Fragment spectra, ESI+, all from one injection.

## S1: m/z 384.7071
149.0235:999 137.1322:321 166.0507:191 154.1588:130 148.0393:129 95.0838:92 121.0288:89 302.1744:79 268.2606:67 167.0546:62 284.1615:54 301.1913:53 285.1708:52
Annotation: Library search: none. No formula scored well. Low-mass fragments fit 154.1588 C10H20N+, 137.1322 C10H17+. Elutes at 5.7 min.

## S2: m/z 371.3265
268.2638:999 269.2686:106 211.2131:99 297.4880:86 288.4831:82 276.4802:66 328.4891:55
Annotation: Ion formula C21H43N2O3+; adduct and structure open. Elutes at 5.9 min.
Annotated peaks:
- 268.2638 C17H34NO+

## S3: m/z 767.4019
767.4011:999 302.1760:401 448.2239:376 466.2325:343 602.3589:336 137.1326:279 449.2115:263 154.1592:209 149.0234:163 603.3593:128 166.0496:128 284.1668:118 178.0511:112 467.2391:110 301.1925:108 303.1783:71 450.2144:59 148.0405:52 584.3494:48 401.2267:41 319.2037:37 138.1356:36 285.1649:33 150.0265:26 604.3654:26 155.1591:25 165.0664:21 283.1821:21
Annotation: Ion C44H55N4O8+, likely [M+H]+ of C44H54N4O8; structure open. Elutes at 5.7 min.
Annotated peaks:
- 767.4011 precursor
- 602.3589 C36H48N3O5+
- 467.2391 C23H35N2O8+
- 466.2325 C26H32N3O5+
- 449.2115 C31H29O3+
- 285.1649 C10H25N2O7+
- 166.0496 C8H8NO3+
- 165.0664 C8H9N2O2+
- 154.1592 C10H20N+
- 149.0234 C8H5O3+
- 137.1326 C10H17+

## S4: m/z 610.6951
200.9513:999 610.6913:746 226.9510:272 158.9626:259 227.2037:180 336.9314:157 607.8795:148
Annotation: Likely inorganic or metal-containing ion. Elutes at 7.4 min.

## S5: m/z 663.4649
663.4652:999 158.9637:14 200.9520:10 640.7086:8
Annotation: Ion formula C33H68NaO11+; adduct and structure open. This ion alone may not settle the call. Elutes at 7.7 min.

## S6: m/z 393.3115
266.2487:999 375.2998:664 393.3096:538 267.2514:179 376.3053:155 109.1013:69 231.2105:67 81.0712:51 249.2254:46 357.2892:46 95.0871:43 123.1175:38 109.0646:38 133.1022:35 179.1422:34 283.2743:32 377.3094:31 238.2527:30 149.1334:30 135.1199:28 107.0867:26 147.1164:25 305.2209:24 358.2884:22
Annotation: Ion formula C23H41N2O3+; adduct and structure open. Elutes at 5.4 min.

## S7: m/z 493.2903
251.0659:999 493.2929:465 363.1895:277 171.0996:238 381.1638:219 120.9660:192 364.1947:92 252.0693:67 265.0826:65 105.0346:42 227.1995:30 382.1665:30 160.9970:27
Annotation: Ion C22H47NaO8P+, likely [M+Na]+ of C22H47O8P; structure open. Elutes at 7.0 min.
Annotated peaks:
- 493.2929 precursor
- 381.1638 C14H31NaO8P+
- 363.1895 C15H33NaO6P+
- 251.0659 C7H17NaO6P+
- 171.0996 C7H16NaO3+

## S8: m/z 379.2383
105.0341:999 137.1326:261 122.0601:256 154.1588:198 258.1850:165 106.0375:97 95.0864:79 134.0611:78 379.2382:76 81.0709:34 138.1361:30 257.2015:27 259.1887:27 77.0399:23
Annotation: Tentatively N-[(5-benzamido-1,3,3-trimethylcyclohexyl)methyl]benzamide, CC1(C)CC(NC(=O)c2ccccc2)CC(C)(CNC(=O)c2ccccc2)C1 (C24H30N2O2, [M+H]+). Class: Benzene and substituted derivatives. Elutes at 5.6 min.
Possible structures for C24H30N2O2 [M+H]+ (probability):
- N-[(5-benzamido-1,3,3-trimethylcyclohexyl)methyl]benzamide, CC1(C)CC(NC(=O)c2ccccc2)CC(C)(CNC(=O)c2ccccc2)C1, p=65%
- N-[4-(2-benzamidopropan-2-yl)-1-methylcyclohexyl]benzamide, CC1(NC(=O)c2ccccc2)CCC(C(C)(C)NC(=O)c2ccccc2)CC1, p=4%
- other, p=31%
Annotated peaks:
- 379.2382 precursor
- 258.1850 C17H24NO+
- 154.1588 C10H20N+
- 137.1326 C10H17+
- 122.0601 C7H8NO+
- 105.0341 C7H5O+
- 95.0864 C7H11+

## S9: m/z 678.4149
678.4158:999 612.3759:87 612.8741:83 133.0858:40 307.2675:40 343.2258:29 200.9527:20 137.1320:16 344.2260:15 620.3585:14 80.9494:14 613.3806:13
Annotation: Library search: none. No formula scored well. Low-mass fragments fit 137.1320 C10H17+, 133.0858 C6H13O3+. Often a marker: 133.0858 (polyethylene glycol unit); isomers are possible. Elutes at 6.7 min.

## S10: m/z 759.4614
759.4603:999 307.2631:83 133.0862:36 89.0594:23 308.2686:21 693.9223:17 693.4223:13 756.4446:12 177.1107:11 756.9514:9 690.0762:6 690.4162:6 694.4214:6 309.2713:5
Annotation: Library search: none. No formula scored well. Low-mass fragments fit 133.0862 C6H13O3+, 89.0594 C4H9O2+. Often a marker: 133.0862 (polyethylene glycol unit), 89.0594 (polyethylene glycol unit); isomers are possible. Elutes at 6.5 min.

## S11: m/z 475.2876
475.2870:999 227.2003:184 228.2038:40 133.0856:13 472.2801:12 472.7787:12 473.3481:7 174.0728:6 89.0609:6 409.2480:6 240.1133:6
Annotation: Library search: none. Formula candidates: C28H43O4S+ (45% of fragment height). Low-mass fragments fit 133.0856 C6H13O3+. Elutes at 6.9 min.

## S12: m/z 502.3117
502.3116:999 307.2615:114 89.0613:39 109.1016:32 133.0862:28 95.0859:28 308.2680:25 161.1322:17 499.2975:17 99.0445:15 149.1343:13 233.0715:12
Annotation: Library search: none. No formula scored well. Low-mass fragments fit 161.1322 C12H17+, 133.0862 C6H13O3+, 109.1016 C8H13+, 99.0445 C5H7O2+, 95.0859 C7H11+. Often a marker: 133.0862 (polyethylene glycol unit); isomers are possible. Elutes at 6.7 min.

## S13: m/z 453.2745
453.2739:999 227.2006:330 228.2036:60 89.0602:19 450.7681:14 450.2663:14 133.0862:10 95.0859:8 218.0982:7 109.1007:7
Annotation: Tentatively Repaglinide, CCOc1cc(CC(=O)NC(CC(C)C)c2ccccc2N2CCCCC2)ccc1C(=O)O (C27H36N2O4, [M+H]+). This scan alone may not settle the call. Elutes at 6.9 min.
Possible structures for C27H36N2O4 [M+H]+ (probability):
- Repaglinide, CCOc1cc(CC(=O)NC(CC(C)C)c2ccccc2N2CCCCC2)ccc1C(=O)O, p=56%
- other, p=44%
Annotated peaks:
- 453.2739 precursor
- 227.2006 C14H27O2+

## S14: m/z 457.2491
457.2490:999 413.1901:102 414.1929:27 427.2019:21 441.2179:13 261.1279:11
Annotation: Ion formula C29H33N2O3+; adduct and structure open. Elutes at 6.1 min.

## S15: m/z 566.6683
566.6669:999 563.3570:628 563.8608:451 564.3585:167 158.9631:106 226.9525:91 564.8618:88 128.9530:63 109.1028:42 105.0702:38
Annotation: Likely inorganic or metal-containing ion. This scan alone may not settle the call. Elutes at 7.5 min.

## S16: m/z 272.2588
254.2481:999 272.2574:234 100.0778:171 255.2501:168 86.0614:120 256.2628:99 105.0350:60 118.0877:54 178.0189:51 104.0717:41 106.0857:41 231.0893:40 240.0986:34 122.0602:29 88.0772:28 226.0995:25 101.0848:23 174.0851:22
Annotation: Tentative composition C16H34NO2+. This scan alone may not settle the call. Elutes at 5.4 min.
Annotated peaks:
- 272.2574 precursor
- 254.2481 C16H32NO+ (loss of H2O)
- 106.0857 C4H12NO2+

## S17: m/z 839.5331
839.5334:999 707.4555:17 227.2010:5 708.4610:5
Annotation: Tentatively CCCCCCCCCCCC(=O)OCCOCCOCCOCCOCCOCCOCCOCCOCCOCCOCCOCCOCCOCCO or a related isomer (C40H80O16, [M+Na]+). Elutes at 6.9 min.
Annotated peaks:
- 839.5334 precursor
- 707.4555 C34H68NaO13+
- 227.2010 C14H27O2+

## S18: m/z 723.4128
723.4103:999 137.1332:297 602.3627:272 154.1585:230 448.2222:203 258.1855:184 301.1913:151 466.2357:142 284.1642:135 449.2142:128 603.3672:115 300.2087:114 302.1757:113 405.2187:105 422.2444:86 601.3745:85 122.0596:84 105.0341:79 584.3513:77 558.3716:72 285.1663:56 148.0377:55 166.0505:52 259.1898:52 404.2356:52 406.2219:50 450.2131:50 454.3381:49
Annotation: Ion C43H55N4O6+, likely [M+H]+ of C43H54N4O6; structure open. Elutes at 6.0 min.
Annotated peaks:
- 723.4103 precursor
- 602.3627 C41H48NO3+
- 601.3745 C36H49N4O4+
- 584.3513 C41H46NO2+
- 558.3716 C40H48NO+
- 454.3381 C25H46N2O5+•
- 450.2131 C26H30N2O5+•
- 448.2222 C26H30N3O4+
- 422.2444 C25H32N3O3+
- 405.2187 C28H27N3+•
- 404.2356 C30H30N+
- 302.1757 C18H24NO3+
- 301.1913 C18H25N2O2+
- 300.2087 C20H28O2+•
- 284.1642 C18H22NO2+
- 258.1855 C17H24NO+
- 166.0505 C8H8NO3+
- 154.1585 C10H20N+
- 148.0377 C6H4N4O+•
- 137.1332 C10H17+
- 122.0596 C7H8NO+
- 105.0341 C7H5O+

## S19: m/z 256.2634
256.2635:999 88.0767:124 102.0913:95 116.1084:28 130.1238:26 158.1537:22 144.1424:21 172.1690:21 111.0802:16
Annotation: Ion formula C16H34NO+; adduct and structure open. This scan alone may not settle the call. Elutes at 7.8 min.

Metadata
Source given for the study: Marine Sediment
Mass spectrometer: impact
Study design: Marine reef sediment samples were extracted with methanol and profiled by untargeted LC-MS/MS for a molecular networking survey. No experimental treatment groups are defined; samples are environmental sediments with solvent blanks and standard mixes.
Extract: 50% methanol
Method: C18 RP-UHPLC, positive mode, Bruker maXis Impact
Material: marine reef sediment
Title: SEED Sediment Samples Dec 2018
Tags: Marine Sediment, Reef, Soil
Repository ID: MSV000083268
